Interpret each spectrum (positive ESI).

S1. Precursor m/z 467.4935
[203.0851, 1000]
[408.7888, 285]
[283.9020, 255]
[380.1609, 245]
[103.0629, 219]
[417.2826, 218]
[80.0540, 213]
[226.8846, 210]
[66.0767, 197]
Formula candidates: C30H63N2O+ 0.12. Retention 27.8 min. Energy setting: 21.

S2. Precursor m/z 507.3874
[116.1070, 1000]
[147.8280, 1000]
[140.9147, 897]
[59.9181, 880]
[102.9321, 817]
Ion formula probably C30H52NO5+. What was isolated is the M+1 isotope of that ion. Retention 27.9 min. Energy setting: 21.

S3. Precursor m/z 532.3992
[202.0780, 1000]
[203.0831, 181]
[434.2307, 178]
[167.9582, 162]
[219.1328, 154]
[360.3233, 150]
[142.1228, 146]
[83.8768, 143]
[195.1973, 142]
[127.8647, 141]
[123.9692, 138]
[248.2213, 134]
Formula candidates: C32H54NO5+ 0.24. Retention 28.0 min. Energy setting: 21.

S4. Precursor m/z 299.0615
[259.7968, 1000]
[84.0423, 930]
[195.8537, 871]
Ion formula probably C20H12OP+. Possibly formed in the source. Some main peaks are unassigned, so the spectrum may be mixed. Retention 28.5 min. Energy setting: 21.

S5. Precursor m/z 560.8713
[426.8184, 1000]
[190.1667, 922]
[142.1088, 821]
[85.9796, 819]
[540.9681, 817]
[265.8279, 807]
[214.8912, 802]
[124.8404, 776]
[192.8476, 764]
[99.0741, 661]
Likely inorganic or metal-containing ion. Retention 28.6 min. Energy setting: 21.

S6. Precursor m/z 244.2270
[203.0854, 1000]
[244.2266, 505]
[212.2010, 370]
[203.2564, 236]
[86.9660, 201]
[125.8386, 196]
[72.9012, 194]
The ion is C14H30NO2+. A better scan would help confirm this. Some main peaks are unassigned, so the spectrum may be mixed. Retention 28.6 min. Energy setting: 21.

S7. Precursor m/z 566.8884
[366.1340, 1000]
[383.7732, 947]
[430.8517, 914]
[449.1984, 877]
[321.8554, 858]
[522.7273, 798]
Likely inorganic or metal-containing ion. Retention 28.7 min. Energy setting: 21.

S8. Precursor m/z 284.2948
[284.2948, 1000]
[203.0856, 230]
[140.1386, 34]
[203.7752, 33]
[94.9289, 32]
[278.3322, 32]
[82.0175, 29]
Ion formula probably C18H38NO+. Retention 29.2 min. Energy setting: 21.

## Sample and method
Organism or sample type: Homo sapiens; human cytomegalovirus
Mass spectrometer: Thermo Orbitrap Exploris 240
Preparation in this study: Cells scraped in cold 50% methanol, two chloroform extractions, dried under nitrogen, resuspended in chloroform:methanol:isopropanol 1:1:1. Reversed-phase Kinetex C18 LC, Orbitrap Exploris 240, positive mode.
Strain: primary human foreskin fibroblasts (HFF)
Treatment: HCMV infection with vehicle (water)
Time: 72 hours post infection
Material: cultured primary fibroblast cells
Method: positive mode, reversed phase C18
Study: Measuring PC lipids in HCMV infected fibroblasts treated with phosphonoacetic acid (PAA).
